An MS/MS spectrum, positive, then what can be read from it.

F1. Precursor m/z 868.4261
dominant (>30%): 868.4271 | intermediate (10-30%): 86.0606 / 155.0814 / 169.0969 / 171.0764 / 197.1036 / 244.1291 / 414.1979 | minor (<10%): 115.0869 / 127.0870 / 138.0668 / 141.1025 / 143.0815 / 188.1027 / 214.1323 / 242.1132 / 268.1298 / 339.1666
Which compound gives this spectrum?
Fragments with one fitting formula: 171.0764 C7H11N2O3+, 143.0815 C6H11N2O2+, 141.1025 C7H13N2O+, 127.0870 C6H11N2O+, 115.0869 C5H11N2O+, 86.0606 C4H8NO+. No formula scored well. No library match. Eluted at 1.4 min.

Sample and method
Organism: Alteromonas
Acquired on: Q Exactive
Medium: iron-free medium
Extract: PPL SPE, acidified to pH 2
Method: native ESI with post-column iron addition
Genotype: wild type
Project: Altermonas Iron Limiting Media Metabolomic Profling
